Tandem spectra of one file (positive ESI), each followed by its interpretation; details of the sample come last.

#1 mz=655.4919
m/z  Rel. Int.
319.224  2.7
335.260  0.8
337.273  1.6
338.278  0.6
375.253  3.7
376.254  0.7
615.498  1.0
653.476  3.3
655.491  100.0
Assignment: Assigned ions: 337.273 C19H38NaO3+, 335.260 C21H35O3+, 319.224 C18H32NaO3+. Likely formula C39H68O6 ([M+Na]+, ion C39H68NaO6+). Class: Glycerolipids. Confidence 0.74. Eluted at 624 s.

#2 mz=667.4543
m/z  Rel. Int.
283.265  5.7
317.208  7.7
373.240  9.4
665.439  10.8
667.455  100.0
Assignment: Ion formula probably C39H64NaO7+. This scan alone may not settle the call. Eluted at 579 s.

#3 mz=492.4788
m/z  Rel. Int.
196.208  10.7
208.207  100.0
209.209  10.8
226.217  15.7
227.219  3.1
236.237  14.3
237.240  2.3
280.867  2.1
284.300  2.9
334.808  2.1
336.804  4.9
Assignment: Assigned ions: 236.237 C16H30N+, 226.217 C14H28NO+, 208.207 C14H26N+, 196.208 C13H26N+. Likely the lipid Cer 32:1;O2 (C32H63NO3, [M+H-H2O]+). Confidence 0.75. Eluted at 647 s.

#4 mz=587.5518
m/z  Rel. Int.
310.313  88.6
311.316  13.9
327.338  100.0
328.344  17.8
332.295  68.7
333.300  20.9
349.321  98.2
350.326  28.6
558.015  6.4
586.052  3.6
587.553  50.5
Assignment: Likely formula C38H70N2O2 ([M+H]+, ion C38H71N2O2+). Class: Fatty Acyls. Confidence 0.89. Eluted at 649 s.
Structure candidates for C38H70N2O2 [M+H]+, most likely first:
- CCC=CCC=CCC=CCCCCCCCC(=O)NCCCCNC(=O)CCCCCCCCCCCCCCC (in silico), p=0.17
- something else, p=0.83

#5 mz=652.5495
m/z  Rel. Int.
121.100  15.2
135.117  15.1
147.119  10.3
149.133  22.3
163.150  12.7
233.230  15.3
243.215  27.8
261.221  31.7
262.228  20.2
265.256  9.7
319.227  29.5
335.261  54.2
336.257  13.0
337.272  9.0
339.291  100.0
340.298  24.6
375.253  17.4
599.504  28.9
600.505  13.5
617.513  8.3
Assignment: Peaks explained: 339.291 C21H39O3+, 335.261 C21H35O3+. Ion formula probably C39H74NO6+. Eluted at 646 s.

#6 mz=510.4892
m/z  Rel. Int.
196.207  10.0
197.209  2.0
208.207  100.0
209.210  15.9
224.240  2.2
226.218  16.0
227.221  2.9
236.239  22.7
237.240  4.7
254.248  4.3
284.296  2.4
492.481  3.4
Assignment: Fragment formulas: 236.239 C16H30N+, 226.218 C14H28NO+, 208.207 C14H26N+. Likely the lipid Cer 32:1;O2 (C32H63NO3, [M+H]+). Confidence 0.74. Eluted at 647 s.

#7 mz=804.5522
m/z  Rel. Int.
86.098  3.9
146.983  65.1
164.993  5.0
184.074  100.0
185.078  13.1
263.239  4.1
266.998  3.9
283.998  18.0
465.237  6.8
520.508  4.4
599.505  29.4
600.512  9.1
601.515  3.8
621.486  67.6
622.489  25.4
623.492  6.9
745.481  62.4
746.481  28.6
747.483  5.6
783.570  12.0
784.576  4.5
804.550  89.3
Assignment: Precursor loses C3H9N to 745.481. Formula: undetermined. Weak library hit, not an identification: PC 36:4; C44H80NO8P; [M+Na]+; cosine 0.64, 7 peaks. Eluted at 603 s.

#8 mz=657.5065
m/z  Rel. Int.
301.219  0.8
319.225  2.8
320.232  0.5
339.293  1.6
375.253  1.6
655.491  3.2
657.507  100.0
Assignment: Main product ions: 339.293 C21H39O3+, 319.225 C18H32NaO3+, 301.219 C20H29O2+. The ion is C39H70NaO6+. Class: Glycerolipids. Confidence 0.97. Eluted at 645 s.

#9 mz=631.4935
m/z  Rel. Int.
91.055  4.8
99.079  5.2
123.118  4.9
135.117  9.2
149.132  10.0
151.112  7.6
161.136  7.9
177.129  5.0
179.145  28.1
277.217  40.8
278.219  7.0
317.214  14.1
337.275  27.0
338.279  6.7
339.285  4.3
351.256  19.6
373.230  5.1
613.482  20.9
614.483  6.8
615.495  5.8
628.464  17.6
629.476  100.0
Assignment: The ion is C39H67O6+. This scan alone may not settle the call. Eluted at 631 s.

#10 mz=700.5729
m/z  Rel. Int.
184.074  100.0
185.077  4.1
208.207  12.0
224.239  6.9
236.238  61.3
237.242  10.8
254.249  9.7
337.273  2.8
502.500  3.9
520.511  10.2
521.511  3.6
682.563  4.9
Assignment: Precursor loses C6H12O6 to 520.511. Ranked ion formulas (unconfirmed): C38H79NNaO8+ (85% of fragment height). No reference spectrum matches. Eluted at 627 s.

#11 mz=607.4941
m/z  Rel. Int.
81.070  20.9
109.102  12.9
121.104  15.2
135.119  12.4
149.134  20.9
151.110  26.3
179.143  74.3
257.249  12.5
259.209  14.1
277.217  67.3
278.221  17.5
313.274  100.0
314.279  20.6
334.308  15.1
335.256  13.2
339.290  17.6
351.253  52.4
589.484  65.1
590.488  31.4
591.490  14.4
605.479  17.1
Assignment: Precursor loses H2O to 589.484. Main product ions: 589.484 C37H65O5+, 351.253 C21H35O4+, 313.274 C19H37O3+, 277.217 C18H29O2+, 179.143 C12H19O+, 81.070 C6H9+. Ion formula probably C37H67O6+. Eluted at 650 s.

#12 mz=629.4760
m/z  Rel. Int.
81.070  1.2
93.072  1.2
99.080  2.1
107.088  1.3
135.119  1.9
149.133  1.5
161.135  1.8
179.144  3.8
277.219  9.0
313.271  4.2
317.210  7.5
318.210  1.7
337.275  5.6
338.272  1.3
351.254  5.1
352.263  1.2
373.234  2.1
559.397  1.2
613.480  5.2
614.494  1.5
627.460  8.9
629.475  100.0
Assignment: Fragment formulas: 317.210 C18H30NaO3+, 277.219 C18H29O2+. Ion formula probably C37H66NaO6+. Eluted at 629 s.

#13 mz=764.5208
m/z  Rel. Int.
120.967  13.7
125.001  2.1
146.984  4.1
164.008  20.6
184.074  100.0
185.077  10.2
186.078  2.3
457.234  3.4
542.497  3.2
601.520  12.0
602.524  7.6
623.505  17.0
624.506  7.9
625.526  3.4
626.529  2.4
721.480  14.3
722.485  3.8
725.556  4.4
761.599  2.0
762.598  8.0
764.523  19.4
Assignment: Precursor loses C2H8NO4P to 623.505. Fragments: 721.480 C39H71NaO8P+, 146.984 C4H4O4P+. Ion formula probably C41H76NNaO8P+. Class: Glycerophospholipids. Confidence 0.58. Eluted at 579 s.

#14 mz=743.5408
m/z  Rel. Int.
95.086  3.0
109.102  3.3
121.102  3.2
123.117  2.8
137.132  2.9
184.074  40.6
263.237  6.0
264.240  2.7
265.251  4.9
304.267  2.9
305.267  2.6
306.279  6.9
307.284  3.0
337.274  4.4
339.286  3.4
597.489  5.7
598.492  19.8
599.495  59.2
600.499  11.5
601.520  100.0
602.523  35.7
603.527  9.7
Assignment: Ion formula probably C41H77NO8P+. What was isolated is the M+1 isotope of that ion. Confidence 0.70. Eluted at 613 s.

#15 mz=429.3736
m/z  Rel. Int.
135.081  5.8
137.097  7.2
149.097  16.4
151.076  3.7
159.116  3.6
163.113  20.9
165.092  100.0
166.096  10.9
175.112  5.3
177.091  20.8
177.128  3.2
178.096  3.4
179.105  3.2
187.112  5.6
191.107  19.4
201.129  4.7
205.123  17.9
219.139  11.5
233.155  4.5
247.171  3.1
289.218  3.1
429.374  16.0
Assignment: Main product ions: 165.092 C10H13O2+, 163.113 C11H15O+. Likely formula C29H48O2 ([M+H]+, ion C29H49O2+). Class: Prenol lipids. Confidence 0.72. Eluted at 639 s.
Structure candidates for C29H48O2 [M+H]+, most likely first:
- C=C(C)CCCC(C)CCCC(C)CCCC1(C)CCc2c(C)c(O)c(C)c(C)c2O1, p=0.30
- C=C(C)C(CCC(C)CCCC(C)C)CCC1(C)CCc2c(C)c(O)c(C)c(C)c2O1, p=0.03
- something else, p=0.67

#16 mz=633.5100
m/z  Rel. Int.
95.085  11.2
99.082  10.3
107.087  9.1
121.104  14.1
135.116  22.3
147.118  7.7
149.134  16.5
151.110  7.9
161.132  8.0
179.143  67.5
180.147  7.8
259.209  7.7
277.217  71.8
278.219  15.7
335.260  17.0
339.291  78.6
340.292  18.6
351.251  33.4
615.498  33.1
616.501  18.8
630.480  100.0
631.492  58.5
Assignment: The ion is C39H69O6+. Confidence 0.92. Eluted at 652 s.

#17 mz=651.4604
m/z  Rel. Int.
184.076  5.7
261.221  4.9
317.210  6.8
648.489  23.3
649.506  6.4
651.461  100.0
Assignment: Ion formula probably C39H64NaO6+. This scan alone may not settle the call. Eluted at 617 s.

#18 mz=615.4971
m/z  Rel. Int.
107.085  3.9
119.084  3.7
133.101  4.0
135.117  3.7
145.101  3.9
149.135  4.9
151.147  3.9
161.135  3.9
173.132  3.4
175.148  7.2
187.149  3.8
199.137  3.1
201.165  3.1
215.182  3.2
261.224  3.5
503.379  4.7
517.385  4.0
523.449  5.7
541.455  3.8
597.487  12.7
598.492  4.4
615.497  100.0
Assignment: Precursor loses H2O to 597.487. The ion is C39H67O5+. This scan alone may not settle the call. Eluted at 623 s.

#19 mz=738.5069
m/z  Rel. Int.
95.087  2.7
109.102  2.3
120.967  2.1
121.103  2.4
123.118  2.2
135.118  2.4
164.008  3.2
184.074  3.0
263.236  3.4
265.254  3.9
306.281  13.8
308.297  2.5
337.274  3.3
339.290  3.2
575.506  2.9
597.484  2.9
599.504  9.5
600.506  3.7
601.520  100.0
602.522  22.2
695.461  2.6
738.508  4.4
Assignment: Main product ions: 601.520 C37H70NaO4+, 599.504 C37H68NaO4+, 306.281 C20H36NO+. Likely formula C39H74NO8P ([M+Na]+, ion C39H74NNaO8P+). Confidence 0.85. Eluted at 575 s.

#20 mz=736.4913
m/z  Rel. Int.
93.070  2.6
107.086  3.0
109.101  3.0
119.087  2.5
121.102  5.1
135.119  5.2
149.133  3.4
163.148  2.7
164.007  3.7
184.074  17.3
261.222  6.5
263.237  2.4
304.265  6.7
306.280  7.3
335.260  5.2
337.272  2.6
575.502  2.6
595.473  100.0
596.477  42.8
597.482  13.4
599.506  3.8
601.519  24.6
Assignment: Precursor loses C2H8NO4P to 595.473. Assigned ions: 601.519 C39H69O4+, 184.074 C5H15NO4P+. The ion is C41H71NO8P+. Eluted at 585 s.

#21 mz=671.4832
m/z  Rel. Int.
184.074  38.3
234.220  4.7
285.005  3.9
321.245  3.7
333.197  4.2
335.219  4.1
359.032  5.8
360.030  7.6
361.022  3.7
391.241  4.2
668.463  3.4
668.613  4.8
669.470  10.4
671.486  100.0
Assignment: Ranked ion formulas (unconfirmed): C34H68N2NaO9+ (87% of fragment height). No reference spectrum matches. Eluted at 601 s.

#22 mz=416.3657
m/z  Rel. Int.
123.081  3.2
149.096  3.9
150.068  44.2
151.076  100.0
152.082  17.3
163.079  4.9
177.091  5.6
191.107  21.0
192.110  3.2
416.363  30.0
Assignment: Ranked ion formulas (unconfirmed): C24H51NO2P+ (70% of fragment height). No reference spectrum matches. Eluted at 651 s.

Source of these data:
Source given for the study: food metagenome
Acquired on: maXis
Material: food and beverage
Extract: ethanol
Method: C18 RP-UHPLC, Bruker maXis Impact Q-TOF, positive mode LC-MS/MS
Dataset: Global Foodomics dataset 3500
Keywords: food
Accession: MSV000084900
